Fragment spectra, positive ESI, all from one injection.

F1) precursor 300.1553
strong (>30%): 197.1289 [C10H17N2O2+ (loss of C3H5NO3)] 86.0965 [C5H12N+]
medium (5-30%): 225.1236 [C11H17N2O3+ (loss of C2H5NO2)] 198.1323 129.0660 [C5H9N2O2+ (loss of C8H13NO3)] 116.0708 [C5H10NO2+ (loss of C8H12N2O3)] 84.0808 [C5H10N+] 84.0445 [C4H6NO+] 72.0810 [C4H10N+] 70.0654 [C4H8N+]
Call: Ion C13H22N3O5+, likely [M+H]+ of C13H21N3O5; structure open. Confidence 0.78. Observed at 102 s.

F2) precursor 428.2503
strong (>30%): 155.0816 [C7H11N2O2+] 129.1025 [C6H13N2O+] 86.0965 [C5H12N+] 70.0654 [C4H8N+]
medium (5-30%): 329.1823 [C14H25N4O5+ (loss of C5H9NO)] 254.1500 [C12H20N3O3+ (loss of C7H14N2O3)] 169.1335 [C9H17N2O+] 127.0869 [C6H11N2O+] 84.0809 [C5H10N+] 72.0810 [C4H10N+]
Call: Tentatively CC(C)C(N)C(=O)N1CCCC1C(=O)NCC(=O)NC(C(=O)NCC(=O)O)C(C)C or a related isomer (C19H33N5O6, [M+H]+). Class: Polypeptides. Confidence 0.61. Observed at 103 s.
Chance of each structure for C19H33N5O6 [M+H]+: CC(C)C(N)C(=O)N1CCCC1C(=O)NCC(=O)NC(C(=O)NCC(=O)O)C(C)C, p=0.61; something else, p=0.39

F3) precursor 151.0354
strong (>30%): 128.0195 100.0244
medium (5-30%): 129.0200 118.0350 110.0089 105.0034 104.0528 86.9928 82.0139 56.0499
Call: Likely magnesium adduct ion: MgC5H7N2O2+. Confidence 0.79. Observed at 103 s.

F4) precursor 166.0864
strong (>30%): 120.0810 [C8H10N+ (loss of CH2O2)] 84.9598
medium (5-30%): 121.0844 102.9704
weak (<5%): 166.0864 [C9H12NO2+ precursor] 143.9971 131.0495 125.9865 120.9810 103.0543
Call: Tentatively Phenylalanine, NC(Cc1ccccc1)C(=O)O (C9H11NO2, [M+H]+). Confidence 0.50. Observed at 104 s.
Chance of each structure for C9H11NO2 [M+H]+: Phenylalanine, NC(Cc1ccccc1)C(=O)O, p=0.50; something else, p=0.50

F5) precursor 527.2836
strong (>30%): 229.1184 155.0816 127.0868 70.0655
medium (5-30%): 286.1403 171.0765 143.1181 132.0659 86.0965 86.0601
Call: Fragments with one fitting formula: 171.0765 C7H11N2O3+, 155.0816 C7H11N2O2+, 143.1181 C7H15N2O+, 132.0659 C5H10NO3+, 127.0868 C6H11N2O+, 86.0965 C5H12N+, 86.0601 C4H8NO+, 70.0655 C4H8N+. Commonly read as 86.0965 (leucine or isoleucine immonium), 70.0655 (proline immonium), though other structures fit. Observed at 107 s.

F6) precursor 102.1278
strong (>30%): 102.1278 [C6H16N+ precursor]
medium (5-30%): 74.0967 [C4H12N+ (loss of C2H4)] 58.0656 [C3H8N+ (loss of C3H8)]
weak (<5%): 97.0076 87.0442 84.9598 79.0181 72.0811 [C4H10N+ (loss of C2H6)] 60.0448 56.9653
Call: Ion C6H16N+, likely [M+H]+ of C6H15N; structure open. Class: Organonitrogen compounds. Confidence 0.85. Observed at 109 s.
Chance of each structure for C6H15N [M+H]+: Triethylamine, CCN(CC)CC, p=0.43; something else, p=0.57

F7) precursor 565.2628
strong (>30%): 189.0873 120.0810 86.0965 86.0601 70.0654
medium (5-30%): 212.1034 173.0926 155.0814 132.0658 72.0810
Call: Fragments with one fitting formula: 132.0658 C5H10NO3+, 120.0810 C8H10N+, 86.0965 C5H12N+, 86.0601 C4H8NO+, 72.0810 C4H10N+, 70.0654 C4H8N+. Commonly read as 120.0810 (phenylalanine immonium), 86.0965 (leucine or isoleucine immonium), 70.0654 (proline immonium), though other structures fit. Observed at 110 s.

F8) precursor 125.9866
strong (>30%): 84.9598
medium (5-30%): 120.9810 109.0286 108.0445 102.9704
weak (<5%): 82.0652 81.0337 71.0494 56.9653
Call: Likely calcium adduct ion: CaC3H4NO2+. Confidence 0.65. Observed at 113 s.

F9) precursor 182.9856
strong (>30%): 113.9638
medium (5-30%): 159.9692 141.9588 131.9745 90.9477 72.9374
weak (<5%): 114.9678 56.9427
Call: Likely inorganic or metal-containing ion. Confidence 0.80. Observed at 116 s.

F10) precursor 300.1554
strong (>30%): 197.1289 [C10H17N2O2+ (loss of C3H5NO3)] 86.0965 [C5H12N+]
medium (5-30%): 225.1233 [C11H17N2O3+ (loss of C2H5NO2)] 130.0655 [C9H8N+ (loss of C4H14N2O5)] 120.0810 [C8H10N+ (loss of C5H12N2O5)] 110.0714 [C5H8N3+ (loss of C8H14O5)] 84.0809 [C5H10N+] 84.0445 [C4H6NO+] 72.0811 [C4H10N+] 70.0654 [C4H8N+]
Call: Ion C13H22N3O5+, likely [M+H]+ of C13H21N3O5; structure open. Confidence 0.73. Observed at 118 s.

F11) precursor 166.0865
strong (>30%): 120.0810 [C8H10N+ (loss of CH2O2)] 84.9598
medium (5-30%): 121.0843 102.9703
weak (<5%): 166.0864 [C9H12NO2+ precursor] 143.9969 131.0494 120.9810 107.0492 103.0543
Call: Tentatively Phenylalanine, NC(Cc1ccccc1)C(=O)O (C9H11NO2, [M+H]+). Confidence 0.50. Observed at 145 s.
Chance of each structure for C9H11NO2 [M+H]+: Phenylalanine, NC(Cc1ccccc1)C(=O)O, p=0.50; something else, p=0.50

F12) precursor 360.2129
strong (>30%): 86.0965 [C5H12N+] 70.0654 [C4H8N+]
medium (5-30%): 247.1289 [C10H19N2O5+ (loss of C6H11NO)] 229.1182 [C10H17N2O4+ (loss of C6H13NO2)] 201.1237 [C9H17N2O3+ (loss of C7H13NO3)] 169.1335 [C9H17N2O+ (loss of C7H13NO5)] 132.1022 [C6H14NO2+] 120.0810 [C8H10N+] 116.0707 [C5H10NO2+] 72.0810 [C4H10N+]
Call: Tentatively Leu-Asp-Ile, CCC(C)C(NC(=O)C(CC(=O)O)NC(=O)C(N)CC(C)C)C(=O)O or a related isomer (C16H29N3O6, [M+H]+). Confidence 0.51. Observed at 152 s.
Chance of each structure for C16H29N3O6 [M+H]+: Ile-Asp-Ile, CCC(C)C(N)C(=O)NC(CC(=O)O)C(=O)NC(C(=O)O)C(C)CC, p=0.13; Leu-Asp-Ile, CCC(C)C(NC(=O)C(CC(=O)O)NC(=O)C(N)CC(C)C)C(=O)O, p=0.08; Ile-Asp-Leu, CCC(C)C(N)C(=O)NC(CC(=O)O)C(=O)NC(CC(C)C)C(=O)O, p=0.06; Leu-Asp-Leu, CC(C)CC(N)C(=O)NC(CC(=O)O)C(=O)NC(CC(C)C)C(=O)O, p=0.06; something else, p=0.67

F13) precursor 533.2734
strong (>30%): 155.0816 [C7H11N2O2+] 127.0868 [C6H11N2O+] 120.0810 [C8H10N+] 70.0654 [C4H8N+]
medium (5-30%): 377.1822 [C18H25N4O5+ (loss of C7H12N2O2)] 320.1601 [C16H22N3O4+] 217.1336 [C13H17N2O+] 129.1024 [C6H13N2O+] 86.0965 [C5H12N+] 72.0811 [C4H10N+]
Call: Ion C25H37N6O7+, likely [M+H]+ of C25H36N6O7; structure open. Confidence 0.82. Observed at 162 s.

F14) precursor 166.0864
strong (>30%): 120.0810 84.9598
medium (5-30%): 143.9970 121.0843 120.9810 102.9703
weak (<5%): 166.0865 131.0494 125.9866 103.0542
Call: The ion is C9H12NO2+. This scan alone may not settle the call. Much of the strong signal is not assigned to this ion. Observed at 170 s.

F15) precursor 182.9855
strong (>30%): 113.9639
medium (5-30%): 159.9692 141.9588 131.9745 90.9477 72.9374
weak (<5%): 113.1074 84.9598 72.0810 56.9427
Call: Likely inorganic or metal-containing ion. Confidence 0.80. Observed at 174 s.

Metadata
Sample origin: Clostridium sporogenes
MS platform: Q Exactive
Study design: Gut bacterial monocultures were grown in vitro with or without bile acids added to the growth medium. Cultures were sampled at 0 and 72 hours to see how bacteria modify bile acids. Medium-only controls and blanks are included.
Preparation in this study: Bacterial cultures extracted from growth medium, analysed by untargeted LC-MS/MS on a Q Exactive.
Material: bacterial culture
Treatment: bile acids added
Strain: G000007625 | Clostridium sporogenes ATCC 15579
Time: 72 h
Study: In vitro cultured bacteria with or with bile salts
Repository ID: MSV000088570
